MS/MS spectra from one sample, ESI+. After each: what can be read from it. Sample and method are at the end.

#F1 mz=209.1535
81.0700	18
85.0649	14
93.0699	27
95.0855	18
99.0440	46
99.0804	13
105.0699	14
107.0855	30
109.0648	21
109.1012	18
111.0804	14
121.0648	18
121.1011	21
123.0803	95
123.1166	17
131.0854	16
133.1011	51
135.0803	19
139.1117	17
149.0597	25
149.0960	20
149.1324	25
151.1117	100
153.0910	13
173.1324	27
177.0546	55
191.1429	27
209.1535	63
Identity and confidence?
C13H21O2+; most likely C13H20O2 as [M+H]+. No structure assigned. Eluted at 2.6 min.
Peak assignments: 209.1535: precursor; 191.1429: C13H19O+ (H2O lost); 173.1324: C13H17+ (2 H2O lost); 153.0910: C9H13O2+ (C4H8 lost); 151.1117: C10H15O+ (C3H6O lost); 149.1324: C11H17+ (C2H4O2 lost); 149.0960: C10H13O+ (C3H8O lost); 139.1117: C9H15O+ (C4H6O lost); 133.1011: C10H13+ (C3H8O2 lost); 131.0854: C10H11+ (C3H10O2 lost); 123.1166: C9H15+ (C4H6O2 lost); 121.0648: C8H9O+ (C5H12O lost); 111.0804: C7H11O+ (C6H10O lost); 109.1012: C8H13+; 109.0648: C7H9O+; 107.0855: C8H11+; 105.0699: C8H9+; 99.0804: C6H11O+; 99.0440: C5H7O2+; 95.0855: C7H11+; 93.0699: C7H9+; 85.0649: C5H9O+; 81.0700: C6H9+

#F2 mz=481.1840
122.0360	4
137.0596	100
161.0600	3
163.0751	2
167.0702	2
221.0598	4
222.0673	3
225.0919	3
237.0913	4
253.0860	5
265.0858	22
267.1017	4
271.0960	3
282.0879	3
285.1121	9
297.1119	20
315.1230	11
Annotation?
Best ion formula, uncertain: C27H29O8+. Eluted at 2.6 min.
Peak assignments: 315.1230: C18H19O5+; 297.1119: C18H17O4+; 285.1121: C17H17O4+; 265.0858: C17H13O3+; 253.0860: C16H13O3+; 237.0913: C16H13O2+; 221.0598: C15H9O2+; 137.0596: C8H9O2+

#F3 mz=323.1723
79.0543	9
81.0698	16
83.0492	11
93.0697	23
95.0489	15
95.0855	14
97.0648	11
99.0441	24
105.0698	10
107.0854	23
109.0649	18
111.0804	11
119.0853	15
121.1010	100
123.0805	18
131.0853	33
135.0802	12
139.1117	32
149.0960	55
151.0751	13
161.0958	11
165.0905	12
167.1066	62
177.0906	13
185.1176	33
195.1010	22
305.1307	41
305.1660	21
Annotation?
Low-mass fragments fit 149.0960 C10H13O+, 139.1117 C9H15O+, 131.0853 C10H11+, 119.0853 C9H11+, 111.0804 C7H11O+, 109.0649 C7H9O+, 107.0854 C8H11+, 105.0698 C8H9+, 99.0441 C5H7O2+, 97.0648 C6H9O+, 95.0855 C7H11+, 95.0489 C6H7O+, 93.0697 C7H9+, 83.0492 C5H7O+, 81.0698 C6H9+, 79.0543 C6H7+. Eluted at 2.6 min.

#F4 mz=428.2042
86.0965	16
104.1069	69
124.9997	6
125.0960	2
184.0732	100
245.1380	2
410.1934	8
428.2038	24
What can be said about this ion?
Likely the lipid LPC 9:1;O2 (C17H34NO9P, [M+H]+). Eluted at 2.6 min.
Peak assignments: 428.2038: precursor; 410.1934: C17H33NO8P+ (H2O lost); 184.0732: C5H15NO4P+; 124.9997: C2H6O4P+; 104.1069: C5H14NO+; 86.0965: C5H12N+

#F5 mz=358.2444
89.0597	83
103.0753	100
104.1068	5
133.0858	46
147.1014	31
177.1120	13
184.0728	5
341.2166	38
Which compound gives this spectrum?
Likely COCCOCCOCCOCCOCCOCCOCCO (C15H32O8, [M+NH4]+). Eluted at 2.6 min.
Possible structures for C15H32O8 [M+NH4]+ (probability): 76% COCCOCCOCCOCCOCCOCCOCCO; 24% other
Peak assignments: 341.2166: C15H33O8+ (NH3 lost); 177.1120: C8H17O4+; 147.1014: C7H15O3+; 133.0858: C6H13O3+; 103.0753: C5H11O2+; 89.0597: C4H9O2+

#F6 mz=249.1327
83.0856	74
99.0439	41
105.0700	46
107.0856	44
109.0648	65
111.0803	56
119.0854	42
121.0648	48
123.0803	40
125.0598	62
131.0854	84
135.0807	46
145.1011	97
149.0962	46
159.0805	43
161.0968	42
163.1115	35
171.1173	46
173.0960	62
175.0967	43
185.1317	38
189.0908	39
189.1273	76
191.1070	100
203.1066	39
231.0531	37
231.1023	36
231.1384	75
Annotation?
C11H21O6+; most likely C11H20O6 as [M+H]+. No structure assigned. A better scan would help confirm this. Eluted at 2.6 min.
Possible structures for C11H20O6 [M+H]+ (probability): 32% 2-[2-[2-(2-hydroxyethoxy)ethoxy]ethoxy]ethyl prop-2-enoate, C=CC(=O)OCCOCCOCCOCCO; 68% other
Peak assignments: 175.0967: C8H15O4+ (C3H6O2 lost); 159.0805: C11H11O+ (H10O5 lost); 149.0962: C10H13O+; 131.0854: C10H11+; 125.0598: C7H9O2+; 121.0648: C8H9O+; 119.0854: C9H11+; 111.0803: C7H11O+; 109.0648: C7H9O+; 107.0856: C8H11+; 105.0700: C8H9+; 99.0439: C5H7O2+; 83.0856: C6H11+

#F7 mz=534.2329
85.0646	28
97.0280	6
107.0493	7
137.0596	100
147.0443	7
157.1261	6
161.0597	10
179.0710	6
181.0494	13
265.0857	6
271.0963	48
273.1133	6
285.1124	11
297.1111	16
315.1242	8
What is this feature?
C27H36NO10+; most likely C27H32O10 as [M+NH4]+. No structure assigned. A better scan would help confirm this. Eluted at 2.7 min.
Possible structures for C27H32O10 [M+NH4]+ (probability): 26% COc1cc(C(O)C(CO)Oc2ccc(C(O)C(CO)c3ccc(O)c(OC)c3)cc2OC)ccc1O; 5% COc1cc(C(O)C(CO)Oc2ccc(C(O)C(CO)Oc3ccccc3OC)cc2OC)ccc1O; 69% other
Peak assignments: 297.1111: C18H17O4+; 285.1124: C17H17O4+; 271.0963: C16H15O4+; 265.0857: C17H13O3+; 181.0494: C9H9O4+; 179.0710: C10H11O3+; 161.0597: C10H9O2+; 147.0443: C9H7O2+; 137.0596: C8H9O2+; 107.0493: C7H7O+; 97.0280: C5H5O2+; 85.0646: C5H9O+

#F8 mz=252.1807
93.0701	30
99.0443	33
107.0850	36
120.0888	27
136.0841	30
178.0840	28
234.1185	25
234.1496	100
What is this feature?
Best ion formula, uncertain: C11H26NO5+. Another ion of the same compound would help confirm this. Eluted at 2.7 min.

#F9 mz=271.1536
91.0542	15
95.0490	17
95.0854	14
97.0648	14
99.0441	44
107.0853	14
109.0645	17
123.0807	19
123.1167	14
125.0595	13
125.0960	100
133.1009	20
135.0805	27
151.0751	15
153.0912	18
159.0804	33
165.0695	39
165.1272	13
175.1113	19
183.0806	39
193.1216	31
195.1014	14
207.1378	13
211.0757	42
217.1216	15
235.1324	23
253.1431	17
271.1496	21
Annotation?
C14H23O5+; most likely C14H22O5 as [M+H]+. No structure assigned. Eluted at 2.7 min.
Peak assignments: 253.1431: C14H21O4+ (H2O lost); 235.1324: C14H19O3+ (2 H2O lost); 217.1216: C14H17O2+ (3 H2O lost); 207.1378: C13H19O2+ (CH2O2 + H2O lost); 195.1014: C11H15O3+ (C3H8O2 lost); 193.1216: C12H17O2+ (C2H6O3 lost); 183.0806: C13H11O+ (CH12O4 lost); 175.1113: C12H15O+ (C2H8O4 lost); 165.1272: C11H17O+; 159.0804: C11H11O+; 153.0912: C9H13O2+; 151.0751: C9H11O2+; 133.1009: C10H13+; 125.0595: C7H9O2+; 123.1167: C9H15+; 109.0645: C7H9O+; 107.0853: C8H11+; 99.0441: C5H7O2+; 97.0648: C6H9O+; 95.0854: C7H11+; 95.0490: C6H7O+; 91.0542: C7H7+

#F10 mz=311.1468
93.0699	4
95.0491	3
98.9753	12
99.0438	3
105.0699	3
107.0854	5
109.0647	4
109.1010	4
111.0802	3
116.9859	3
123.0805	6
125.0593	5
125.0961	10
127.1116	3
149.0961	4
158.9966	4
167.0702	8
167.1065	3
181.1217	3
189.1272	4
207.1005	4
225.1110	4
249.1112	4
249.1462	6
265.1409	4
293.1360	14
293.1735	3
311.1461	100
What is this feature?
Ion formula C14H24NaO6+; adduct and structure open. A better scan would help confirm this. Eluted at 2.7 min.
Peak assignments: 311.1461: precursor; 293.1360: C14H22NaO5+ (H2O lost); 265.1409: C13H22NaO4+ (CH2O2 lost); 249.1462: C13H22NaO3+ (CH2O3 lost); 225.1110: C12H17O4+ (C2H7NaO2 lost); 207.1005: C12H15O3+; 189.1272: C13H17O+; 181.1217: C11H17O2+; 167.1065: C10H15O2+; 167.0702: C9H11O3+; 149.0961: C10H13O+; 127.1116: C8H15O+; 125.0593: C7H9O2+; 111.0802: C7H11O+; 109.1010: C8H13+; 109.0647: C7H9O+; 107.0854: C8H11+; 105.0699: C8H9+; 99.0438: C5H7O2+; 95.0491: C6H7O+; 93.0699: C7H9+

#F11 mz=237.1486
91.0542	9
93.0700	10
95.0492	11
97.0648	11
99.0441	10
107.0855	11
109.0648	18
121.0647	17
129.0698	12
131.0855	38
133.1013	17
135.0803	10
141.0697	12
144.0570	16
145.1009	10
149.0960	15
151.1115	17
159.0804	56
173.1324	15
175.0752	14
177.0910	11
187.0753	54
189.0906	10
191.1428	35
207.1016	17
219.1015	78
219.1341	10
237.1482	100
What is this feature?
Ion formula C14H21O3+; adduct and structure open. Eluted at 2.7 min.
Peak assignments: 237.1482: precursor; 207.1016: C12H15O3+ (C2H6 lost); 191.1428: C13H19O+ (CH2O2 lost); 189.0906: C12H13O2+ (C2H8O lost); 177.0910: C11H13O2+ (C3H8O lost); 175.0752: C11H11O2+ (C3H10O lost); 173.1324: C13H17+ (CH2O2 + H2O lost); 159.0804: C11H11O+ (C3H10O2 lost); 151.1115: C10H15O+ (C4H6O2 lost); 149.0960: C10H13O+ (C4H8O2 lost); 145.1009: C11H13+ (C3H8O3 lost); 141.0697: C11H9+ (C3H12O3 lost); 133.1013: C10H13+; 131.0855: C10H11+; 129.0698: C10H9+; 121.0647: C8H9O+; 109.0648: C7H9O+; 107.0855: C8H11+; 99.0441: C5H7O2+; 97.0648: C6H9O+; 95.0492: C6H7O+; 93.0700: C7H9+; 91.0542: C7H7+

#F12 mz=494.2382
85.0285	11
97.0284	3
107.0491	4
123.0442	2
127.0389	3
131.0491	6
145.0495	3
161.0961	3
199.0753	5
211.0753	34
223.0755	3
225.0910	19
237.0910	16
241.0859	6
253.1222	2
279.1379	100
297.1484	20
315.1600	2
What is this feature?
C25H36NO9+; most likely C25H32O9 as [M+NH4]+. No structure assigned. Eluted at 2.7 min.
Peak assignments: 297.1484: C19H21O3+; 241.0859: C15H13O3+; 237.0910: C16H13O2+; 225.0910: C15H13O2+; 211.0753: C14H11O2+; 199.0753: C13H11O2+; 131.0491: C9H7O+; 85.0285: C4H5O2+

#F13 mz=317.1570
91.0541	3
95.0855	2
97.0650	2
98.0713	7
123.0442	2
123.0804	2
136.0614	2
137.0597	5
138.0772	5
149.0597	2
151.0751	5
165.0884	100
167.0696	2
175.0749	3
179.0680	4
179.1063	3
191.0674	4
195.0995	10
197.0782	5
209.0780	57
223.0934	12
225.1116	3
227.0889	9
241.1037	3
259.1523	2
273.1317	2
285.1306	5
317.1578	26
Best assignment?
Low-mass fragments fit 138.0772 C5H8N5+, 98.0713 C4H8N3+. Eluted at 2.7 min.

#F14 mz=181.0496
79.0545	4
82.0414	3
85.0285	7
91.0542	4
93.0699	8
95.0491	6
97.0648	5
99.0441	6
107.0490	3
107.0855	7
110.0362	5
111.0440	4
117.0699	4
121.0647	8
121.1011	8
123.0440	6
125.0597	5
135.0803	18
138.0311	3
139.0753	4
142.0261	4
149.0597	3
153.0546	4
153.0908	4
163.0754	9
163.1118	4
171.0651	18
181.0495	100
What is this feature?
Ion formula C9H9O4+; adduct and structure open. Possibly formed in the source. Eluted at 2.8 min.
Peak assignments: 181.0495: precursor; 153.0546: C8H9O3+ (CO lost); 142.0261: C6H6O4+•; 138.0311: C7H6O3+•; 125.0597: C7H9O2+ (C2O2 lost); 123.0440: C7H7O2+ (C2H2O2 lost); 111.0440: C6H7O2+ (C3H2O2 lost); 110.0362: C6H6O2+•; 107.0490: C7H7O+ (C2H2O3 lost); 99.0441: C5H7O2+ (C4H2O2 lost); 97.0648: C6H9O+ (C3O3 lost); 95.0491: C6H7O+ (C3H2O3 lost); 93.0699: C7H9+ (C2O4 lost); 91.0542: C7H7+ (C2H2O4 lost); 85.0285: C4H5O2+ (C5H4O2 lost); 79.0545: C6H7+

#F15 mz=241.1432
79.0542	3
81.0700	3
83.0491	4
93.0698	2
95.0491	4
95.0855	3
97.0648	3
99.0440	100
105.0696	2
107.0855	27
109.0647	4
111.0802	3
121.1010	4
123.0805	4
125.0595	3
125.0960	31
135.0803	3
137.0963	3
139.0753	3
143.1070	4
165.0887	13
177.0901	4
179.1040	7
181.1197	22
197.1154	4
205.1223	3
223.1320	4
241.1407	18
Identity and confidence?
C13H21O4+; most likely C13H20O4 as [M+H]+. No structure assigned. Eluted at 2.8 min.
Peak assignments: 241.1407: precursor; 177.0901: C11H13O2+ (C2H8O2 lost); 143.1070: C8H15O2+ (C5H6O2 lost); 107.0855: C8H11+; 99.0440: C5H7O2+; 95.0491: C6H7O+

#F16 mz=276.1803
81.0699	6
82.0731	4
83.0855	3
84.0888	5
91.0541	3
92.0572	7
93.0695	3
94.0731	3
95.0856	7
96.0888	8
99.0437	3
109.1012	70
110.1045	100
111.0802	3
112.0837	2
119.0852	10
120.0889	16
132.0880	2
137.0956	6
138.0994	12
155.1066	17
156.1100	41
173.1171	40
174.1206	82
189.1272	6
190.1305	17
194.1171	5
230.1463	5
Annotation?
Ion formula C13H26NO5+; adduct and structure open. A better scan would help confirm this. Much of the strong signal is not assigned to this ion. Eluted at 2.8 min.

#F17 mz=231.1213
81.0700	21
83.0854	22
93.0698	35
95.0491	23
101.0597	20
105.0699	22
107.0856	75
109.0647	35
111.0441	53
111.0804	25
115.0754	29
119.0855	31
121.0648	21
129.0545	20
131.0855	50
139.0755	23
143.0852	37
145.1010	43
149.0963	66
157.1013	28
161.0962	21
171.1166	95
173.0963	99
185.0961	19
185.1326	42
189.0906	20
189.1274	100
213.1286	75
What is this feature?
Best ion formula, uncertain: C11H19O5+. A better scan would help confirm this. Eluted at 2.8 min.
Possible structures for C11H18O5 [M+H]+ (probability): 15% 8-(oxiran-2-ylmethoxy)-8-oxooctanoic acid, O=C(O)CCCCCCC(=O)OCC1CO1; 85% other
Peak assignments: 149.0963: C10H13O+ (CH6O4 lost); 139.0755: C8H11O2+ (C3H8O3 lost); 131.0855: C10H11+; 129.0545: C6H9O3+; 121.0648: C8H9O+; 119.0855: C9H11+; 115.0754: C6H11O2+; 111.0804: C7H11O+; 111.0441: C6H7O2+; 109.0647: C7H9O+; 107.0856: C8H11+; 105.0699: C8H9+; 101.0597: C5H9O2+; 95.0491: C6H7O+; 93.0698: C7H9+; 83.0854: C6H11+; 81.0700: C6H9+

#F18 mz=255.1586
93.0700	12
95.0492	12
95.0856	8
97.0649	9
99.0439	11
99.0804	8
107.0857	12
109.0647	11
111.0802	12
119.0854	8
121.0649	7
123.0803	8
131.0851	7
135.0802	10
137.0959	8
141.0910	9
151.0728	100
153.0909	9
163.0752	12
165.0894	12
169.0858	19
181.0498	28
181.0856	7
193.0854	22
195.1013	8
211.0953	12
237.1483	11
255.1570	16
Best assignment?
C14H23O4+; most likely C14H22O4 as [M+H]+. No structure assigned. Eluted at 2.8 min.

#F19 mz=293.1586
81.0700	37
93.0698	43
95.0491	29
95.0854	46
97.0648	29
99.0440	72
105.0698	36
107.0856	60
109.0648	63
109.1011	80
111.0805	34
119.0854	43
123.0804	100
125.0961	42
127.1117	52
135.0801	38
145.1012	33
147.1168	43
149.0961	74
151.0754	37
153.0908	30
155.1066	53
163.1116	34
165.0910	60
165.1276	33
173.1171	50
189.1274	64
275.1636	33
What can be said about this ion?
A weak lead: MG 10:1;O3, C13H24O7, [M+H]+. A better scan would help confirm this. Eluted at 2.8 min.
Peak assignments: 173.1171: C9H17O3+; 165.1276: C11H17O+; 165.0910: C10H13O2+; 163.1116: C11H15O+; 155.1066: C9H15O2+; 153.0908: C9H13O2+; 151.0754: C9H11O2+; 149.0961: C10H13O+; 147.1168: C11H15+; 145.1012: C11H13+; 127.1117: C8H15O+; 119.0854: C9H11+; 111.0805: C7H11O+; 109.1011: C8H13+; 109.0648: C7H9O+; 107.0856: C8H11+; 105.0698: C8H9+; 99.0440: C5H7O2+; 97.0648: C6H9O+; 95.0854: C7H11+; 95.0491: C6H7O+; 93.0698: C7H9+; 81.0700: C6H9+

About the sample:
Organism listed for the study: Homo sapiens
MS platform: Q Exactive
Sample: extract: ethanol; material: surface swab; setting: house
Dataset: Homechem LCMS data
MassIVE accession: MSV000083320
